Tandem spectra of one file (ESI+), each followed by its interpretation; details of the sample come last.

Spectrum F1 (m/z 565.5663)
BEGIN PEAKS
(565.567,100) = precursor
(310.311,56) = C20H40NO+
(282.280,52) = C18H36NO+
(309.327,28) = C20H41N2+
(327.338,25) = C20H43N2O+
(281.296,25) = C18H37N2+
(299.306,24) = C18H39N2O+
(547.558,3) = C36H71N2O+ (loss of H2O)
(563.748,2)
END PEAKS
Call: [M+H]+ of C36H72N2O2; probably N-[2-(hexadecanoylamino)ethyl]octadecanamide, CCCCCCCCCCCCCCCCCC(=O)NCCNC(=O)CCCCCCCCCCCCCCC or a near isomer. Class: Fatty Acyls. Estimated probability 0.73. RT = 481 s.
Structure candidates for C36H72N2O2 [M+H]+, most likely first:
  N-[2-(hexadecanoylamino)ethyl]octadecanamide, CCCCCCCCCCCCCCCCCC(=O)NCCNC(=O)CCCCCCCCCCCCCCC (0.73)
  not listed (0.27)

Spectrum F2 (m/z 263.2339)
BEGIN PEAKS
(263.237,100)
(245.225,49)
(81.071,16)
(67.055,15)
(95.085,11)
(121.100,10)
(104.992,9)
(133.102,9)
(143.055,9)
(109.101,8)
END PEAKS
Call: Formula: undetermined. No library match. RT = 467 s

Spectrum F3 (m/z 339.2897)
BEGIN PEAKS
(339.290,100) = precursor
(69.072,16)
(135.117,14) = C10H15+
(121.101,14) = C9H13+
(83.087,14)
(95.087,12) = C7H11+
(55.057,12)
(265.253,11) = C18H33O+ (loss of C3H6O2)
(81.071,11)
(97.102,9) = C7H13+
END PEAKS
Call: Composition C21H39O3+; not identified further. Class: Glycerolipids. May be an in-source fragment. Estimated probability 1.00. RT = 480 s

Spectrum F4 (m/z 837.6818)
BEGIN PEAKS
(837.684,100) = precursor
(778.610,22) = C44H86NNaO6P+ (loss of C3H9N)
(654.617,11)
END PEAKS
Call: Lipid SM 42:1;O2 (C47H95N2O6P, [M+Na]+); chains and positions are not fixed. Estimated probability 0.94. RT = 505 s

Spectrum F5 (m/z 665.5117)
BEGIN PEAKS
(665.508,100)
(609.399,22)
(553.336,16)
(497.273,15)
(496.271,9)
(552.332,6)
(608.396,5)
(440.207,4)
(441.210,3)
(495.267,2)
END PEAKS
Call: Composition C41H70NaO5+; not identified further. Another ion of the same compound would help confirm this. RT = 458 s

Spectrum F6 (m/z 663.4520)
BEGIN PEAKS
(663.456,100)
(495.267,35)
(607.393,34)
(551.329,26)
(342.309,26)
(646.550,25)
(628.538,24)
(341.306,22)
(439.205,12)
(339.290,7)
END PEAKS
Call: Ion formula probably C42H64O4P+. A better scan would help confirm this. RT = 486 s

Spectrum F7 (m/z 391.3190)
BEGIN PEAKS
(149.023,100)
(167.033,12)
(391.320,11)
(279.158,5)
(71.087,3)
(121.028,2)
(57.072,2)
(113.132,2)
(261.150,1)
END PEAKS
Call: Ion formula probably C25H43O3+. A better scan would help confirm this. RT = 503 s

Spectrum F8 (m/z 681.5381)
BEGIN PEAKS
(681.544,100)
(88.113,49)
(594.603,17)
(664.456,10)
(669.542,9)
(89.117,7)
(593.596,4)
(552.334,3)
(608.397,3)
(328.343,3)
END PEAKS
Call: Ion formula probably C42H74NaO5+. Another ion of the same compound would help confirm this. RT = 492 s

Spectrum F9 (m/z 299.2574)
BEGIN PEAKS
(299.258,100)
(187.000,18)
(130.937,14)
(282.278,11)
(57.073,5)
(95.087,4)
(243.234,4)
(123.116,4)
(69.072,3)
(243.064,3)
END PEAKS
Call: Ion formula probably C18H35O3+. RT = 460 s

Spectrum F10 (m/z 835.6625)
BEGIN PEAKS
(835.667,100) = precursor
(776.594,23) = C44H84NNaO6P+ (loss of C3H9N)
(652.600,11)
(776.535,2)
(652.537,2)
(832.974,1)
END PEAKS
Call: Probably SM 42:2;O2, C47H93N2O6P, as [M+Na]+. Estimated probability 0.82. RT = 459 s

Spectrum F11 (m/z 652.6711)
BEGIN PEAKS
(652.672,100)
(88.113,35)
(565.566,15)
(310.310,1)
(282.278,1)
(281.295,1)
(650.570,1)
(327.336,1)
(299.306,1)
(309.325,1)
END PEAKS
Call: Fragments with one fitting formula: 88.113 C5H14N+. Candidate ion formulas, none certain: C46H86N+, score 0.18; C41H86N3O2+, score 0.09. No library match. RT = 463 s

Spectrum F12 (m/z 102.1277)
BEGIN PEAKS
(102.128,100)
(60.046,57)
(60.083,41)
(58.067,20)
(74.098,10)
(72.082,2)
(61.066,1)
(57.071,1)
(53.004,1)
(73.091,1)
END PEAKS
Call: Ion formula probably C6H16N+. RT = 505 s

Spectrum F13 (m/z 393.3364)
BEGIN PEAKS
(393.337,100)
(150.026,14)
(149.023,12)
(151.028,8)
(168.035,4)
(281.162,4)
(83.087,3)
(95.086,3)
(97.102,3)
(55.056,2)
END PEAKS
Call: Ion formula probably C25H45O3+. RT = 518 s

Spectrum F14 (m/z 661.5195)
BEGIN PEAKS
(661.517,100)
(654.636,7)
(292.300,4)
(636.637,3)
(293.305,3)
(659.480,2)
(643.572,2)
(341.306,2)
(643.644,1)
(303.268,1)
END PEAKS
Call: Composition C39H74KO5+; not identified further. Another ion of the same compound would help confirm this. RT = 510 s

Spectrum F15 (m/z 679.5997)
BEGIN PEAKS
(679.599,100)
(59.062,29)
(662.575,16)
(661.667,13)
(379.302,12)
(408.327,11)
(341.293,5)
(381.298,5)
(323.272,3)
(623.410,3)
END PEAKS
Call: Composition C41H79N2O5+; not identified further. Another ion of the same compound would help confirm this. RT = 486 s

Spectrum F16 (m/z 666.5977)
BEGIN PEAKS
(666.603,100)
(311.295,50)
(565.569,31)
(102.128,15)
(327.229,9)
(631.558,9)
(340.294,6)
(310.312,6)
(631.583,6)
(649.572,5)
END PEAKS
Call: Precursor loses H2O + NH3 to 631.558. Fragments with one fitting formula: 102.128 C6H16N+. Formula: undetermined. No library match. RT = 486 s

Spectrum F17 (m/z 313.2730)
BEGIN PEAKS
(313.275,100) = precursor
(91.055,13) = C7H7+
(149.022,11)
(205.086,6)
(71.086,3) = C5H11+
(257.248,3) = C16H33O2+ (loss of C3H4O)
(57.071,3) = C4H9+
(57.035,2) = C3H5O+
(85.101,2) = C6H13+
(95.085,1) = C7H11+
END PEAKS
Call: A weak lead: MG 16:0, C19H38O4, [M+H-H2O]+. Estimated probability 0.66. RT = 506 s

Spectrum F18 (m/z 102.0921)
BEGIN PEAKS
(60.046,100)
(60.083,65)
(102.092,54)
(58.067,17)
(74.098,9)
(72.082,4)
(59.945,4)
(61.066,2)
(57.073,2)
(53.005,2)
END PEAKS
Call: Ion formula probably C5H12NO+. RT = 457 s

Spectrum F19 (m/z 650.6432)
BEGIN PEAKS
(650.644,100) = precursor
(632.633,67) = C42H82NO2+ (loss of H2O)
(615.532,6)
(284.292,5)
(266.283,4) = C18H36N+
(633.539,3)
(339.292,3)
(302.304,2)
(381.302,2)
(351.287,2)
END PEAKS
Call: A weak lead: Cer 42:1;O2, C42H83NO3, [M+H]+. A better scan would help confirm this. Estimated probability 0.60. RT = 471 s

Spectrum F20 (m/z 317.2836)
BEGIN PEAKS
(317.283,100) = precursor
(299.273,60) = C22H35+ (loss of H2O)
(256.964,36)
(274.975,10)
(219.210,8) = C16H27+ (loss of C6H10O)
(145.101,6) = C11H13+ (loss of C11H24O)
(117.070,6) = C9H9+
(173.133,6) = C13H17+ (loss of C9H20O)
(135.118,5) = C10H15+ (loss of C12H22O)
(95.088,5)
END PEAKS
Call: Ion formula probably C22H37O+. Estimated probability 0.70. RT = 503 s

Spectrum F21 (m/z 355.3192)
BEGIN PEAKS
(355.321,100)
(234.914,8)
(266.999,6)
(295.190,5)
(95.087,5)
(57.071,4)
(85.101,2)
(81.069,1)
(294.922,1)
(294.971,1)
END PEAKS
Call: Fragments with one fitting formula: 85.101 C6H13+, 57.071 C4H9+. Formula: undetermined. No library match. RT = 516 s

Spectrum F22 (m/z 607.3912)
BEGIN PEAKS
(607.393,100) = precursor
(495.268,83) = C30H40O4P+ (loss of C8H16)
(551.330,60) = C34H48O4P+ (loss of C4H8)
(439.205,31) = C26H32O4P+ (loss of C12H24)
(383.142,13) = C22H24O4P+
(327.079,6)
END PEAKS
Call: C38H56O4P+; most likely C38H55O4P as [M+H]+. No structure assigned. Class: Organic phosphoric acids and derivatives. Estimated probability 0.87. RT = 458 s.
Structure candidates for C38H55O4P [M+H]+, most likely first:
  CC(C)(C)c1ccc(OP(=O)(Oc2ccc(C(C)(C)C)cc2C(C)(C)C)Oc2ccc(C(C)(C)C)cc2C(C)(C)C)cc1 (in silico) (0.16)
  (2-tert-butylphenyl) bis(2,4-ditert-butylphenyl) phosphate, CC(C)(C)c1ccc(OP(=O)(Oc2ccccc2C(C)(C)C)Oc2ccc(C(C)(C)C)cc2C(C)(C)C)c(C(C)(C)C)c1 (0.04)
  not listed (0.80)

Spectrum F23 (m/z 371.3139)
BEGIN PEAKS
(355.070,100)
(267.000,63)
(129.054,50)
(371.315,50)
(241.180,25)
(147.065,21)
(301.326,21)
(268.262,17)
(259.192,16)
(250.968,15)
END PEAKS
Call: Composition C22H43O4+; not identified further. RT = 514 s

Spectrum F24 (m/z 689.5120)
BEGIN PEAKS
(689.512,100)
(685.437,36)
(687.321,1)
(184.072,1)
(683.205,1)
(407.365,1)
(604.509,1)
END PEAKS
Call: Composition C43H70NaO5+; not identified further. Another ion of the same compound would help confirm this. RT = 456 s

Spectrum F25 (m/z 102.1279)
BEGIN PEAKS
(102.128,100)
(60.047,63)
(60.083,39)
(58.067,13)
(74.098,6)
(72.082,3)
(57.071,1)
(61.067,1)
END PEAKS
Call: Ion formula probably C6H16N+. RT = 475 s

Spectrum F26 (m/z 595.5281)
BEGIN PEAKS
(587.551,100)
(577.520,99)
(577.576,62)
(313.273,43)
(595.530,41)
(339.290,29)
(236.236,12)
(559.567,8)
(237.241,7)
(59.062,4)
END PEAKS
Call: Composition C37H71O5+; not identified further. RT = 481 s

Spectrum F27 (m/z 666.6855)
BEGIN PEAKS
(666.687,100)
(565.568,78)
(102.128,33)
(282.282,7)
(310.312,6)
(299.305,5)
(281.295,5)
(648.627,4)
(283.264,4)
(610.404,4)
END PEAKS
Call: Fragments with one fitting formula: 102.128 C6H16N+. Candidate ion formulas, none certain: C42H88N3O2+, score 0.11. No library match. RT = 465 s

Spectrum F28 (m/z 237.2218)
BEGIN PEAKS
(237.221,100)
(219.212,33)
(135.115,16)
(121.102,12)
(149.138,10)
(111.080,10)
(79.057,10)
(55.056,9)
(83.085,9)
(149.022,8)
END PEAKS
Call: Composition C16H29O+; not identified further. RT = 457 s

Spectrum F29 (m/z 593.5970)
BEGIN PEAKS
(593.600,100) = precursor
(310.311,54) = C20H40NO+
(309.327,23) = C20H41N2+
(327.338,23) = C20H43N2O+
(575.591,2)
(338.341,1)
(591.697,1)
(282.279,1)
END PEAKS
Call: [M+H]+ of C38H76N2O2; probably CCCCCCCCCCCCCCCCCC(=O)NCCNC(=O)CCCCCCCCCCCCCCCCC or a near isomer. Class: Fatty Acyls. Estimated probability 0.75. RT = 511 s.
Structure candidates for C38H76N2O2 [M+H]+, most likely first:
  CCCCCCCCCCCCCCCCCC(=O)NCCNC(=O)CCCCCCCCCCCCCCCCC (0.75)
  not listed (0.25)

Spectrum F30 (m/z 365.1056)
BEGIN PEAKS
(365.105,100) = precursor
(203.053,17) = C6H12NaO6+ (loss of C6H10O5)
(185.041,6) = C6H10NaO5+ (loss of C6H12O6)
(273.256,5)
(291.269,4)
(95.085,3) = C7H11+
(109.100,2) = C8H13+
(97.100,2)
(262.922,2)
(133.104,1)
END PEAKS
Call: C12H22NaO11+; most likely C12H22O11 as [M+Na]+. No structure assigned. Estimated probability 0.71. RT = 516 s

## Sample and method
Species: Homo sapiens
Time: 24 h
Material: cells
Strain: Huh7 Lok cell line
Genotype: GCKR P446L variant overexpression
Dose: 200 uM
Method: QTOF positive mode
Treatment: oleic acid
Medium: delipidated serum DMEM
Project: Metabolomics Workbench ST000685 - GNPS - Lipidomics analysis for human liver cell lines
